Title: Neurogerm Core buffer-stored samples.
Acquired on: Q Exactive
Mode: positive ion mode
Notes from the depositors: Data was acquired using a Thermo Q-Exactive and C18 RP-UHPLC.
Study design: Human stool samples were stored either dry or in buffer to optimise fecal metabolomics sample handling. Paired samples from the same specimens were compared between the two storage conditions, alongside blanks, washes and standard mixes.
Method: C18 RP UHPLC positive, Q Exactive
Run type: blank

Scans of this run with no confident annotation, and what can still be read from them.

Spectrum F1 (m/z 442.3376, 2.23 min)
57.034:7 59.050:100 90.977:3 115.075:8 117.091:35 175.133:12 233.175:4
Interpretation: Likely PPG (7), CC(O)COC(C)COC(C)COC(C)COC(C)COC(C)COC(C)CO (C21H44O8, [M+NH4]+).
Peak assignments: m/z 57.034 C3H5O+ | m/z 59.050 C3H7O+ | m/z 115.075 C6H11O2+ | m/z 117.091 C6H13O2+ | m/z 175.133 C9H19O3+ | m/z 233.175 C12H25O4+
Ranked candidates for C21H44O8 [M+NH4]+: PPG (7), CC(O)COC(C)COC(C)COC(C)COC(C)COC(C)COC(C)CO: 86% | CC(O)COCC(C)OCC(C)OCC(C)OCC(C)OCC(C)OCC(C)O: 3% | other: 11%

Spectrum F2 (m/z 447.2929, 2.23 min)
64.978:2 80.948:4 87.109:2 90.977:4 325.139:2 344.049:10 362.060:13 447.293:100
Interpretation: The ion is C21H44NaO8+. Another ion of the same compound would help confirm this.

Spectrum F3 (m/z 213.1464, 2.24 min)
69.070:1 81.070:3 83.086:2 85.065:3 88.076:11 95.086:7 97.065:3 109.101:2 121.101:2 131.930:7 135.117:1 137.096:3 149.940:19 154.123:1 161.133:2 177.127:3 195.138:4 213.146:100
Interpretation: Not annotated.

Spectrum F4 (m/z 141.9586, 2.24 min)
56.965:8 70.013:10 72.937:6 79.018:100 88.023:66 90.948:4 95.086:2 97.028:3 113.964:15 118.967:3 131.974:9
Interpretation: Mass differences fit CO to 113.964.

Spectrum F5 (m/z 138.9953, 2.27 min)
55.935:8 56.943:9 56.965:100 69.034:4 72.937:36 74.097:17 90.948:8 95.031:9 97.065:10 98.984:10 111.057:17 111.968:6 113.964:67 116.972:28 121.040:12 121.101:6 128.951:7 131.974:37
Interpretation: Reads as inorganic or metal-containing ion.

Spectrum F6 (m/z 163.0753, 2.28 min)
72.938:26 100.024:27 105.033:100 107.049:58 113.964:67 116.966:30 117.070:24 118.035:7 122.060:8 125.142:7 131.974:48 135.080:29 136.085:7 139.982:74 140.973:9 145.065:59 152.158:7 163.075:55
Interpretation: Likely formula C10H10O2 ([M+H]+, ion C10H11O2+).

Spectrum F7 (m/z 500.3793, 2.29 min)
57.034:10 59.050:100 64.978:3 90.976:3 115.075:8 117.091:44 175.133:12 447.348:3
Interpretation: Likely PPG (8), CC(O)COC(C)COC(C)COC(C)COC(C)COC(C)COC(C)COC(C)CO (C24H50O9, [M+NH4]+). Class: Organooxygen compounds.
Peak assignments: m/z 57.034 C3H5O+ | m/z 59.050 C3H7O+ | m/z 115.075 C6H11O2+ | m/z 117.091 C6H13O2+ | m/z 175.133 C9H19O3+
Ranked candidates for C24H50O9 [M+NH4]+: PPG (8), CC(O)COC(C)COC(C)COC(C)COC(C)COC(C)COC(C)COC(C)CO: 72% | CC(O)COC(C)COC(C)COC(C)COCC(C)OCC(C)OCC(C)OCC(C)O: 6% | other: 22%

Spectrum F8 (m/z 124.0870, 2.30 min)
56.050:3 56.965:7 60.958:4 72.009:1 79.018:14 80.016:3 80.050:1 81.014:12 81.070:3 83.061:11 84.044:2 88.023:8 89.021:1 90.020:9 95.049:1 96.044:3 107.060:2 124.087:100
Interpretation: Tentative composition C6H10N3+.

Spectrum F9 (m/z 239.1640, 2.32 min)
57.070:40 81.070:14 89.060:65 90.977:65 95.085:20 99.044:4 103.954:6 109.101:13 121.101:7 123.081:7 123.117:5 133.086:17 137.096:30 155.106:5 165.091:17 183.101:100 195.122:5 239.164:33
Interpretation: Likely formula C14H22O3 ([M+H]+, ion C14H23O3+).
Peak assignments: m/z 57.070 C4H9+ | m/z 81.070 C6H9+ | m/z 95.085 C7H11+ | m/z 99.044 C5H7O2+ | m/z 109.101 C8H13+ | m/z 121.101 C9H13+ | m/z 123.081 C8H11O+ | m/z 123.117 C9H15+ | m/z 137.096 C9H13O+ | m/z 155.106 C9H15O2+ (C5H8O lost) | m/z 165.091 C10H13O2+ (C4H10O lost) | m/z 183.101 C10H15O3+ (C4H8 lost) | m/z 239.164 precursor

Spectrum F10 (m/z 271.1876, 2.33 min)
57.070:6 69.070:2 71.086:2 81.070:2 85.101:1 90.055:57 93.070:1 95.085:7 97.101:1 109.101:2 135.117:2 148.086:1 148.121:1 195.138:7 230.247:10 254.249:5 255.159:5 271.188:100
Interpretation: No confident match or formula.

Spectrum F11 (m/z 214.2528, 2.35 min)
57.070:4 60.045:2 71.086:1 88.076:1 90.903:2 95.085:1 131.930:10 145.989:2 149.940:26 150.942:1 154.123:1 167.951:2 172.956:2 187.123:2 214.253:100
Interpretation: Tentative composition C14H32N+.

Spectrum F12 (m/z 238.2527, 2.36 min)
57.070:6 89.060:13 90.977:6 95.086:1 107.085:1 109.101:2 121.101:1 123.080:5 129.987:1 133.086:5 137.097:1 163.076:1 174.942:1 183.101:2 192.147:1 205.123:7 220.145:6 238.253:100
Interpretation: Tentative composition C16H32N+.

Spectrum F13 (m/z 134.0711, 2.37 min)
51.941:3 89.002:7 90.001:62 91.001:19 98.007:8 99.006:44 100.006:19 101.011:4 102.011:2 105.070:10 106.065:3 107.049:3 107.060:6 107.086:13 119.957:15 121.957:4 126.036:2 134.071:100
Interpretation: Tentative composition C7H8N3+. This spectrum alone may not be enough to confirm it. Some main peaks are unassigned, so the spectrum may be mixed.

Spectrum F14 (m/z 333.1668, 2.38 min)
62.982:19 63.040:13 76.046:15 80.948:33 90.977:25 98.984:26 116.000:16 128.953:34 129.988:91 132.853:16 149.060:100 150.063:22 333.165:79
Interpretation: Tentative composition C17H26NaO5+.
Peak assignments: m/z 149.060 C9H9O2+ | m/z 333.165 precursor

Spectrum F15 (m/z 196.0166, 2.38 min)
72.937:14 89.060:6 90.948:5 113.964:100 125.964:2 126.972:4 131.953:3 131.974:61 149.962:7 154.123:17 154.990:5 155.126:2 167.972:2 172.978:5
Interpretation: Reads as inorganic or metal-containing ion.

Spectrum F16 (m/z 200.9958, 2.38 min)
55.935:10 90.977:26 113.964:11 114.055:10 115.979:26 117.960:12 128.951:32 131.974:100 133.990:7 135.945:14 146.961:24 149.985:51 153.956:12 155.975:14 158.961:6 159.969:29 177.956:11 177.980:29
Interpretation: Reads as inorganic or metal-containing ion.

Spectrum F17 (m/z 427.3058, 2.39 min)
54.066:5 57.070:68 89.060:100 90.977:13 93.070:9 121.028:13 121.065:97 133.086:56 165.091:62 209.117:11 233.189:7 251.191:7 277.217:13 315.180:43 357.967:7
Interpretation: [M+H]+ of C24H42O6; a weak lead is CC(C)(C)CC(C)(C)c1ccc(OCCOCCOCCOCCOCCO)cc1 or something close to it.
Peak assignments: m/z 57.070 C4H9+ | m/z 93.070 C7H9+ | m/z 121.028 C7H5O2+ | m/z 121.065 C8H9O+ | m/z 165.091 C10H13O2+ | m/z 209.117 C12H17O3+ | m/z 233.189 C16H25O+ | m/z 277.217 C18H29O2+ | m/z 315.180 C16H27O6+
Ranked candidates for C24H42O6 [M+H]+: CC(C)(C)CC(C)(C)c1ccc(OCCOCCOCCOCCOCCO)cc1: 39% | other: 61%

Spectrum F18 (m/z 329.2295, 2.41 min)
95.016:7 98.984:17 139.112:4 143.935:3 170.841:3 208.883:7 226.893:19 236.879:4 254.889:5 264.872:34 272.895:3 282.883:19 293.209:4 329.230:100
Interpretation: Mass differences fit 2 H2O to 293.209.

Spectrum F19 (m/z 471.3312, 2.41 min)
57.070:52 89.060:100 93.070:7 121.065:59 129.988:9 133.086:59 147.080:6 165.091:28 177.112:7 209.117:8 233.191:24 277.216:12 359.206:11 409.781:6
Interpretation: [M+H]+ of C26H46O7; a weak lead is CC(C)(C)CC(C)(C)c1ccc(OCCOCCOCCOCCOCCOCCO)cc1 or something close to it.
Peak assignments: m/z 57.070 C4H9+ | m/z 93.070 C7H9+ | m/z 121.065 C8H9O+ | m/z 147.080 C10H11O+ | m/z 165.091 C10H13O2+ | m/z 209.117 C12H17O3+ | m/z 233.191 C16H25O+ | m/z 277.216 C18H29O2+ | m/z 359.206 C18H31O7+
Ranked candidates for C26H46O7 [M+H]+: CC(C)(C)CC(C)(C)c1ccc(OCCOCCOCCOCCOCCOCCO)cc1: 45% | other: 55%

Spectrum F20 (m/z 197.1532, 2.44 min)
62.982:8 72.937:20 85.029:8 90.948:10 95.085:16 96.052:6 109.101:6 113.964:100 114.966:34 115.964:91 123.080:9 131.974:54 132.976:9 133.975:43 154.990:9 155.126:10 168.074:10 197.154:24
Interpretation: Reads as inorganic or metal-containing ion.

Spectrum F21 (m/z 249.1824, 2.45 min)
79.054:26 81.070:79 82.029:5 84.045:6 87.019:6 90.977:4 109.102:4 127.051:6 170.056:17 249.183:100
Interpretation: No annotation.

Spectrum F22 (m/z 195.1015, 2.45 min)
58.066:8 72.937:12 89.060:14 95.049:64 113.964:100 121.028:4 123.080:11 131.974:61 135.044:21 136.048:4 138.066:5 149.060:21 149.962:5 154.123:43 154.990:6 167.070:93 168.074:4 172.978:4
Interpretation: Likely formula C11H14O3 ([M+H]+, ion C11H15O3+).
Peak assignments: m/z 95.049 C6H7O+ | m/z 123.080 C8H11O+ (C3H4O2 lost) | m/z 135.044 C8H7O2+ (C3H8O lost) | m/z 149.060 C9H9O2+ (C2H6O lost) | m/z 167.070 C9H11O3+ (C2H4 lost)
Ranked candidates for C11H14O3 [M+H]+: Ethyl 4-ethoxybenzoate, CCOC(=O)c1ccc(OCC)cc1: 44% | other: 56%

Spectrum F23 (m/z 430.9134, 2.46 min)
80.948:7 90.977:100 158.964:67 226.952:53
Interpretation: Reads as salt cluster ion (C6H6O12Na7+).

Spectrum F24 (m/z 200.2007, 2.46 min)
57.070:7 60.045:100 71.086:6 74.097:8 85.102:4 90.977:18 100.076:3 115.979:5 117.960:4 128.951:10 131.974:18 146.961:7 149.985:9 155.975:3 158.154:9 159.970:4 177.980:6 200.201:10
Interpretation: Likely formula C12H25NO ([M+H]+, ion C12H26NO+).
Peak assignments: m/z 57.070 C4H9+ | m/z 60.045 C2H6NO+ | m/z 71.086 C5H11+ | m/z 74.097 C4H12N+ | m/z 85.102 C6H13+ | m/z 158.154 C9H20NO+ (C3H6 lost) | m/z 200.201 precursor

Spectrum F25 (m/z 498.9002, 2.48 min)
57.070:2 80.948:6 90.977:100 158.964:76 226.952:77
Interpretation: Reads as salt cluster ion (C7H3O10F6Na6+).
